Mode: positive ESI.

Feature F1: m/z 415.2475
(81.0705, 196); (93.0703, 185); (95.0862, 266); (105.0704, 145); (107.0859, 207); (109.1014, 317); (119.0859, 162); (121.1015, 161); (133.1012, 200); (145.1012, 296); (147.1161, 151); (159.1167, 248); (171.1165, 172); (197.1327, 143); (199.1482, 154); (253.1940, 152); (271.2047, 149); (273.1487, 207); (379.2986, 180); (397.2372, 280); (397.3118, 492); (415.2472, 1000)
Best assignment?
The ion is C25H35O5+. Estimated probability 0.98. RT 3.7 min.
Fragment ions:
415.2472 precursor
397.2372 C25H33O4+ (loss of H2O)
273.1487 C17H21O3+
199.1482 C15H19+
197.1327 C15H17+
171.1165 C13H15+
159.1167 C12H15+
147.1161 C11H15+
145.1012 C11H13+
133.1012 C10H13+
121.1015 C9H13+
119.0859 C9H11+
109.1014 C8H13+
107.0859 C8H11+
105.0704 C8H9+
95.0862 C7H11+
93.0703 C7H9+
81.0705 C6H9+

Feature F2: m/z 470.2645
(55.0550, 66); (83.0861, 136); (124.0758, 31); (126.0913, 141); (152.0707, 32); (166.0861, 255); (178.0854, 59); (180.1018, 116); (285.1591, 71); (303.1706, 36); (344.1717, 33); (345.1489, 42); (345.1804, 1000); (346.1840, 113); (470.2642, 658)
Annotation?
Best ion formula, uncertain: C26H36N3O5+. May be an in-source fragment. Estimated probability 0.81. RT 3.6 min.
Fragment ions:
470.2642 precursor
345.1804 C19H25N2O4+
345.1489 C23H21O3+
285.1591 C17H21N2O2+
180.1018 C10H14NO2+
166.0861 C9H12NO2+
126.0913 C7H12NO+
83.0861 C6H11+
55.0550 C4H7+

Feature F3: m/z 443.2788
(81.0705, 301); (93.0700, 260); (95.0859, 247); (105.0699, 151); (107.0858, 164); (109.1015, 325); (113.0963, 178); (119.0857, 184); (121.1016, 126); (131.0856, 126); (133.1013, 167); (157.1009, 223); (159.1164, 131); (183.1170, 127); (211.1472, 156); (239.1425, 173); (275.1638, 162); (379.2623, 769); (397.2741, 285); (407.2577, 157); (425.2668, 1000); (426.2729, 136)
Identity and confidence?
The ion is C27H39O5+. Estimated probability 1.00. RT 3.7 min.
Fragment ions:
407.2577 C27H35O3+ (loss of 2 H2O)
397.2741 C26H37O3+ (loss of CH2O2)
379.2623 C26H35O2+ (loss of CH2O2 + H2O)
275.1638 C17H23O3+
239.1425 C17H19O+
183.1170 C14H15+
159.1164 C12H15+
157.1009 C12H13+
133.1013 C10H13+
131.0856 C10H11+
121.1016 C9H13+
119.0857 C9H11+
113.0963 C7H13O+
109.1015 C8H13+
107.0858 C8H11+
105.0699 C8H9+
95.0859 C7H11+
93.0700 C7H9+
81.0705 C6H9+

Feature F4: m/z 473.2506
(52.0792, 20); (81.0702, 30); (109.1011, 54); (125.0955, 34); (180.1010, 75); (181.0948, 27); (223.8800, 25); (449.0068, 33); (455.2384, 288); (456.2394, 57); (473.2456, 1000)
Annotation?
Small ions: 109.1011 C8H13+, 81.0702 C6H9+. RT 3.7 min.

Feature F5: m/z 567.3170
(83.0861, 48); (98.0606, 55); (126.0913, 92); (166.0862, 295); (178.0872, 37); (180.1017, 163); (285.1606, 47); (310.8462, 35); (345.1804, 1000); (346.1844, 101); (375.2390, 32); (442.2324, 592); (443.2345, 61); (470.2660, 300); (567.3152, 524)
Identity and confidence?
Small ions: 126.0913 C7H12NO+, 98.0606 C5H8NO+. RT 3.6 min.

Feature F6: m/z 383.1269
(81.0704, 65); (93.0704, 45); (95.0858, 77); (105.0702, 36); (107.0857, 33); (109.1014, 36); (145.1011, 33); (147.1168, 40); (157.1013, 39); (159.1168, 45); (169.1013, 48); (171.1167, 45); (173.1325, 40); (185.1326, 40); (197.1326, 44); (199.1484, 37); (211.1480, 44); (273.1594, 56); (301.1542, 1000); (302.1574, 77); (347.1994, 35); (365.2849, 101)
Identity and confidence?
Small ions: 95.0858 C7H11+, 81.0704 C6H9+. Formula candidates: C17H23N2O6S+ (score 0.49, explains 85%). RT 3.7 min.

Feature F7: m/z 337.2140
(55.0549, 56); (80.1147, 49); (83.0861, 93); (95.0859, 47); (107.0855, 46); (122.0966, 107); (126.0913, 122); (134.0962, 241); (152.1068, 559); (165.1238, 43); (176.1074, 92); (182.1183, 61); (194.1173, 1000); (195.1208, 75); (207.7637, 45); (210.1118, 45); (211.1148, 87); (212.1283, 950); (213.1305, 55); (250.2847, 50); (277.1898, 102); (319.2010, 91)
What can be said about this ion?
The ion is C21H30NaO2+. This ion alone may not settle the call. Much of the strong signal is not assigned to this ion. RT 3.7 min.

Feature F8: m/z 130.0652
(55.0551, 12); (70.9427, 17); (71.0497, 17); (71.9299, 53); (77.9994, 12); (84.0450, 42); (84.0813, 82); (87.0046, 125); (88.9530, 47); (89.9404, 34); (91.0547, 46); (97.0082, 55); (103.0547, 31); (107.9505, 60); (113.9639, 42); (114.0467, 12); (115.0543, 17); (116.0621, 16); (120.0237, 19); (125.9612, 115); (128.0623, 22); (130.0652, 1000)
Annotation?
Best ion formula, uncertain: C9H8N+. RT 3.7 min.

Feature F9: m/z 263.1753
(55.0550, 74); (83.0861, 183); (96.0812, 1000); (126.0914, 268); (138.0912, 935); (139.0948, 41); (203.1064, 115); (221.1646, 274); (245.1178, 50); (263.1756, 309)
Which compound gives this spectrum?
Best ion formula, uncertain: C15H23N2O2+. Estimated probability 0.58. RT 3.5 min.
Fragment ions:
263.1756 precursor
221.1646 C13H21N2O+ (loss of C2H2O)
203.1064 C13H15O2+ (loss of C2H8N2)
138.0912 C8H12NO+
126.0914 C7H12NO+
96.0812 C6H10N+
83.0861 C6H11+
55.0550 C4H7+

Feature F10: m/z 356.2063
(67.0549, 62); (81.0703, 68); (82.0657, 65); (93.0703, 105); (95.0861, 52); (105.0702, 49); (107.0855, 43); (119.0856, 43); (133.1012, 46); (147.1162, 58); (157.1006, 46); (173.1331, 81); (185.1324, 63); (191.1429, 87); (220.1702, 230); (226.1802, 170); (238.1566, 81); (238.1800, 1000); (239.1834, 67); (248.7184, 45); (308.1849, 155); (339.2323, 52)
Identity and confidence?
Ion C18H30NO6+, likely [M+H]+ of C18H29NO6; structure open. Estimated probability 0.70. RT 3.6 min.
Fragment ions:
308.1849 C17H26NO4+ (loss of CH4O2)
238.1800 C14H24NO2+
226.1802 C13H24NO2+
220.1702 C14H22NO+
191.1429 C13H19O+
185.1324 C14H17+
173.1331 C13H17+
157.1006 C12H13+
147.1162 C11H15+
133.1012 C10H13+
119.0856 C9H11+
107.0855 C8H11+
105.0702 C8H9+
95.0861 C7H11+
93.0703 C7H9+
82.0657 C5H8N+
81.0703 C6H9+
67.0549 C5H7+

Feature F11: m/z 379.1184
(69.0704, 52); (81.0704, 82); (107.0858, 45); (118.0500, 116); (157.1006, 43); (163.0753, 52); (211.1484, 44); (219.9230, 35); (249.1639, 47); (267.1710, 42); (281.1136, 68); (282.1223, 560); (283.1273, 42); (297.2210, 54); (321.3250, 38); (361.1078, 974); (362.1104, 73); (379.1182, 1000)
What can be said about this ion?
Mass differences fit H2O to 361.1078. Small ions: 118.0500 C4H8NO3+, 81.0704 C6H9+, 69.0704 C5H9+. RT 3.8 min.

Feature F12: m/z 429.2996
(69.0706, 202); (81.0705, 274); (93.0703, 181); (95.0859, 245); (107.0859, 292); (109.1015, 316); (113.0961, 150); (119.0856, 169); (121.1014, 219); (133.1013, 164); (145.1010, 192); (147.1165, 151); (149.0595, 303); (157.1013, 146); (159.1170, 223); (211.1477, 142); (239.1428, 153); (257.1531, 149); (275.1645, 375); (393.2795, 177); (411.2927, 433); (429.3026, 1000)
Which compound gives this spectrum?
The ion is C27H41O4+. Estimated probability 1.00. RT 3.7 min.
Fragment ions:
429.3026 precursor
393.2795 C27H37O2+ (loss of 2 H2O)
275.1645 C17H23O3+
257.1531 C17H21O2+
239.1428 C17H19O+
211.1477 C16H19+
159.1170 C12H15+
157.1013 C12H13+
149.0595 C9H9O2+
147.1165 C11H15+
145.1010 C11H13+
133.1013 C10H13+
121.1014 C9H13+
119.0856 C9H11+
113.0961 C7H13O+
109.1015 C8H13+
107.0859 C8H11+
95.0859 C7H11+
93.0703 C7H9+
81.0705 C6H9+
69.0706 C5H9+

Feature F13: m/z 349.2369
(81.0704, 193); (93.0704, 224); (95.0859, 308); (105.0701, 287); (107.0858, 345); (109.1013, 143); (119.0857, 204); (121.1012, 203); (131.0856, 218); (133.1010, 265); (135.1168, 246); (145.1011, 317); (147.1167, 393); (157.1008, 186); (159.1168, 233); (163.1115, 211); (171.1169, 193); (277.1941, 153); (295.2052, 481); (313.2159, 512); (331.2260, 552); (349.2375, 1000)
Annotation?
Tentatively Alfadolone, CC12CC(=O)C3C(CCC4CC(O)CCC43C)C1CCC2C(=O)CO or a related isomer (C21H32O4, [M+H]+). Class: Steroids and steroid derivatives. Estimated probability 0.69. RT 3.6 min.
Fragment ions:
349.2375 precursor
331.2260 C21H31O3+ (loss of H2O)
313.2159 C21H29O2+ (loss of 2 H2O)
295.2052 C21H27O+ (loss of 3 H2O)
171.1169 C13H15+
163.1115 C11H15O+
159.1168 C12H15+
157.1008 C12H13+
147.1167 C11H15+
145.1011 C11H13+
135.1168 C10H15+
133.1010 C10H13+
131.0856 C10H11+
121.1012 C9H13+
119.0857 C9H11+
109.1013 C8H13+
107.0858 C8H11+
105.0701 C8H9+
95.0859 C7H11+
93.0704 C7H9+
81.0704 C6H9+
Chance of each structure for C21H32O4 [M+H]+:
Alfadolone, CC12CC(=O)C3C(CCC4CC(O)CCC43C)C1CCC2C(=O)CO, p=30%
CC(=O)C1(O)CCC2C3CCC4CC(O)CCC4(C)C3C(=O)CC21C, p=20%
CC(=O)C1CCC2C3CCC4CC(O)C(O)CC4(C)C3C(=O)CC12C, p=7%
not listed, p=43%

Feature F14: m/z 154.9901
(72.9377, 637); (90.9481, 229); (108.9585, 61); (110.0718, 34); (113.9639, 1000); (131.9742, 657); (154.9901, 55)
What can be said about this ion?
Likely inorganic or metal-containing ion. Estimated probability 0.80. RT 3.7 min.

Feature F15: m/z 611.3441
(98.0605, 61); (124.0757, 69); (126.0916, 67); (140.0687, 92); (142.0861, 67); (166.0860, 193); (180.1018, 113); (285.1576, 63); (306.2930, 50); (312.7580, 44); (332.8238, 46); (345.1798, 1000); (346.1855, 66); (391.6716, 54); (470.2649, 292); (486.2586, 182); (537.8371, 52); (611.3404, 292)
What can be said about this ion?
Ion C33H47N4O7+, likely [M+H]+ of C33H46N4O7; structure open. Class: Tetrapyrroles and derivatives. Estimated probability 0.86. RT 3.5 min.
Fragment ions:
611.3404 precursor
470.2649 C26H36N3O5+
345.1798 C16H27NO7+•
180.1018 C10H14NO2+
166.0860 C9H12NO2+
142.0861 C7H12NO2+
126.0916 C7H12NO+
124.0757 C7H10NO+
98.0605 C5H8NO+
Chance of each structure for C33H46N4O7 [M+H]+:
CCC1C(C=C2NC(Cc3[nH]c(CC4NC(=O)C(C(C)O)=C4C)c(C)c3CCC(=O)O)=C(CCC(=O)O)C2C)NC(=O)C1C, p=9%
CCC1C(CC2=NC(Cc3[nH]c(CC4NC(=O)C(CCO)=C4C)c(C)c3CCC(=O)O)C(CCC(=O)O)=C2C)NC(=O)C1C (in silico), p=7%
CCC1=C(C)C(Cc2[nH]c(Cc3[nH]c(CC4NC(=O)C(C)C4CCO)c(C)c3CCC(=O)O)c(CCC(=O)O)c2C)NC1=O (in silico), p=4%
not listed, p=80%

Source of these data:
Sample origin: Rattus norvegicus
Acquired on: Q Exactive
This injection: strain: Sprague Dawley; treatment: prebiotic diet (GOS and polydextrose); sleep: ad libitum; extract: methanol-water methanol-water (1:1); latitude and longitude as deposited: 42.06 N, 87.67 W; method: C18 reverse phase, positive mode, Q Exactive; material: feces; time: time point 3
Data set: ONR Primary - Stool and Plasma
